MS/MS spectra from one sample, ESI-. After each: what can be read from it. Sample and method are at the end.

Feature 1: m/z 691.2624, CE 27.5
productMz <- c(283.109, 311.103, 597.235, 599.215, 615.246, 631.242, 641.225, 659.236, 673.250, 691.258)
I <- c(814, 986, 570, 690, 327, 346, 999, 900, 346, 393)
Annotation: Losses from the precursor: C2H4O2 to 631.242. Ranked ion formulas (unconfirmed): C34H42F2N2O9P-, score 0.50.

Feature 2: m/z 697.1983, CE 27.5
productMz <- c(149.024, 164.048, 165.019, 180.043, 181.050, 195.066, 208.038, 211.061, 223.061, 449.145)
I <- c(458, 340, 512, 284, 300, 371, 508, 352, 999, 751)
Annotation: C31H37O18-; most likely C31H38O18 as [M-H]-. No structure assigned. (p = 0.97).
Peak formulas, by exact mass: 211.061 C10H11O5-; 208.038 C10H8O5-•; 195.066 C10H11O4-; 181.050 C9H9O4-; 180.043 C9H8O4-•; 165.019 C8H5O4-; 164.048 C9H8O3-•; 149.024 C8H5O3-

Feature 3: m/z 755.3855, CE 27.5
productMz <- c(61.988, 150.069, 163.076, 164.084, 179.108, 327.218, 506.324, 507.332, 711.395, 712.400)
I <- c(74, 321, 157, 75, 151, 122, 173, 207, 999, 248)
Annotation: C38H59O15-; most likely C38H60O15 as [M-H]-. No structure assigned.

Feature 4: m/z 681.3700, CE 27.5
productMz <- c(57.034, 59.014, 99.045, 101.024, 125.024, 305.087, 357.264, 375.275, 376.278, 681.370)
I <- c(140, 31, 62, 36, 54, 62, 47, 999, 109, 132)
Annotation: C32H57O15-; most likely C32H58O15 as [M-H]-. No structure assigned.

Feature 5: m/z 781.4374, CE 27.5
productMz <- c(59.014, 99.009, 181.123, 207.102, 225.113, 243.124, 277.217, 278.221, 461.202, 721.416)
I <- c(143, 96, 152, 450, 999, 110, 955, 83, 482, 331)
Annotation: Tentative composition C41H65O14-.

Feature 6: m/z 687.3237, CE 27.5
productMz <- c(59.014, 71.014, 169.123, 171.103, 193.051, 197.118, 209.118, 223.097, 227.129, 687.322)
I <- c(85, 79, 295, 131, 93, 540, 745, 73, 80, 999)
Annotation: C33H51O15-; most likely C33H52O15 as [M-H]-. No structure assigned. (p = 0.80).
Peak formulas, by exact mass: 687.322 C33H51O15- (precursor); 227.129 C12H19O4-; 223.097 C12H15O4-; 209.118 C12H17O3-; 197.118 C11H17O3-; 193.051 C10H9O4-; 171.103 C9H15O3-; 169.123 C10H17O2-; 71.014 C3H3O2-; 59.014 C2H3O2-

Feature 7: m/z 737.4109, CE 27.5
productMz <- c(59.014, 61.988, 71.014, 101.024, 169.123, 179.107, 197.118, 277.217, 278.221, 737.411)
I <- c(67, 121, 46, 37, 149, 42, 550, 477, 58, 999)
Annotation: Tentative composition C39H61O13-. (p = 0.81).
Peak formulas, by exact mass: 737.411 C39H61O13- (precursor); 197.118 C11H17O3-; 169.123 C10H17O2-; 101.024 C4H5O3-; 71.014 C3H3O2-; 59.014 C2H3O2-

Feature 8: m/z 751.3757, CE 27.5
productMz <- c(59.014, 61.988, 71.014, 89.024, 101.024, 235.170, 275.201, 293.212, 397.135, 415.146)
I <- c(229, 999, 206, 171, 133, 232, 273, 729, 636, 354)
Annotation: By mass alone: 101.024 C4H5O3-, 89.024 C3H5O3-, 71.014 C3H3O2-, 59.014 C2H3O2-. Often a marker: 89.024 (lactate); isomers are possible.

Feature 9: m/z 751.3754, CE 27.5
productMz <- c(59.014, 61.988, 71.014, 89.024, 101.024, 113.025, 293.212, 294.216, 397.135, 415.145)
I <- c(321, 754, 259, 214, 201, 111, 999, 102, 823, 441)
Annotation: By mass alone: 113.025 C5H5O3-, 101.024 C4H5O3-, 89.024 C3H5O3-, 71.014 C3H3O2-, 59.014 C2H3O2-. Often a marker: 89.024 (lactate); isomers are possible.

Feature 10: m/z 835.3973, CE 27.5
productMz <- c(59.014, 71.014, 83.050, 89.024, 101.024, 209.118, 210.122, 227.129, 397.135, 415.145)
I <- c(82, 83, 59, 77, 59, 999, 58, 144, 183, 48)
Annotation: By mass alone: 101.024 C4H5O3-, 89.024 C3H5O3-, 83.050 C5H7O-, 71.014 C3H3O2-, 59.014 C2H3O2-.

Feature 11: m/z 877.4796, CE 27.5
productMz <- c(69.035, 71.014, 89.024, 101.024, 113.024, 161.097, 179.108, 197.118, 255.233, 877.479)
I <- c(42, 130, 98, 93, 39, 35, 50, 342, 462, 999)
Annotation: Tentative composition C43H73O18-. (p = 0.59).
Peak formulas, by exact mass: 877.479 C43H73O18- (precursor); 197.118 C11H17O3-; 179.108 C11H15O2-; 161.097 C11H13O-; 113.024 C5H5O3-; 101.024 C4H5O3-; 89.024 C3H5O3-; 71.014 C3H3O2-; 69.035 C4H5O-

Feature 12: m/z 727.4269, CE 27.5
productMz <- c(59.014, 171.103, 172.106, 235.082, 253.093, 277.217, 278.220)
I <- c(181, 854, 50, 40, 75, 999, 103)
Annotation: C38H63O13-; most likely C38H64O13 as [M-H]-. No structure assigned.

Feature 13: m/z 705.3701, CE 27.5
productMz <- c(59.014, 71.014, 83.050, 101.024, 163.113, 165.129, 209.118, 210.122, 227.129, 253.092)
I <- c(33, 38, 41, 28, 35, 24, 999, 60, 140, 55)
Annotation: Tentative composition C34H57O15-. (p = 0.51).
Peak formulas, by exact mass: 227.129 C12H19O4-; 209.118 C12H17O3-; 83.050 C5H7O-

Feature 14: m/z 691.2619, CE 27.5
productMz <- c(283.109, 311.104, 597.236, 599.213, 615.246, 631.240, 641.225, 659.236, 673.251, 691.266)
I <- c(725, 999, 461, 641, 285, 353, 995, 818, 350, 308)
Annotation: Ranked ion formulas (unconfirmed): C34H42F2N2O9P-, score 0.50; C35H42ClF2N2O8-, score 0.50.

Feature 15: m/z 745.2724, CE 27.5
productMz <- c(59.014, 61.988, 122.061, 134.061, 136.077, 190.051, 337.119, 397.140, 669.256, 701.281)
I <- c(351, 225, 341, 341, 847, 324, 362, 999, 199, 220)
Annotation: By mass alone: 136.077 C8H10NO-, 134.061 C8H8NO-, 122.061 C7H8NO-, 59.014 C2H3O2-.

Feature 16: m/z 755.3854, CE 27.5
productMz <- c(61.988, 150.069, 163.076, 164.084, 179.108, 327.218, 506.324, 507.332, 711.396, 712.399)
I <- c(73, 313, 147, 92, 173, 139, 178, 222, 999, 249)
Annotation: C38H59O15-; most likely C38H60O15 as [M-H]-. No structure assigned.

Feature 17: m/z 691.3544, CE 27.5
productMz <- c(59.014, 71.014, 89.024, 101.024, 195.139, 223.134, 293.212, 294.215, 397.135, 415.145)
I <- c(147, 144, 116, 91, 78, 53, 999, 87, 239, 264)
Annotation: Tentative composition C33H55O15-.

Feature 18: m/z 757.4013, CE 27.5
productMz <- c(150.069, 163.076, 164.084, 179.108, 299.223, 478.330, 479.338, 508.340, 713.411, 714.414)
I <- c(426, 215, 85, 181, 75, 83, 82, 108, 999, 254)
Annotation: Tentative composition C38H61O15-.

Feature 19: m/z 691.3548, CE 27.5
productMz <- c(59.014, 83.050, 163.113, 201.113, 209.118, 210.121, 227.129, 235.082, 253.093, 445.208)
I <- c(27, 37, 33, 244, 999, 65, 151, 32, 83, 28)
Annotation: Tentative composition C33H55O15-. (p = 0.51).
Peak formulas, by exact mass: 227.129 C12H19O4-; 209.118 C12H17O3-; 201.113 C10H17O4-

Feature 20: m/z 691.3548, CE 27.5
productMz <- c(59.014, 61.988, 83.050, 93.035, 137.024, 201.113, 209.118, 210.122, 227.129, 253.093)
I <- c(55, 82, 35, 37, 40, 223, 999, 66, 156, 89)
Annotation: Tentative composition C33H55O15-. (p = 0.51).
Peak formulas, by exact mass: 253.093 C9H17O8-; 227.129 C12H19O4-; 209.118 C12H17O3-; 201.113 C10H17O4-; 137.024 C7H5O3-; 59.014 C2H3O2-

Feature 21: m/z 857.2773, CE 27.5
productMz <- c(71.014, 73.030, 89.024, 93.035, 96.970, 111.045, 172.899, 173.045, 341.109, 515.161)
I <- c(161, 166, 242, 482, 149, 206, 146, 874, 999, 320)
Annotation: Tentative composition C31H53O27-. (p = 0.50).
Peak formulas, by exact mass: 173.045 C7H9O5-; 111.045 C6H7O2-; 93.035 C6H5O-; 89.024 C3H5O3-; 73.030 C3H5O2-; 71.014 C3H3O2-

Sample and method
Source given for the study: Canna indica
Acquired on: Q Exactive
Data set: Reference metabolome of Canna indica, several tissues, redundant spectra removed
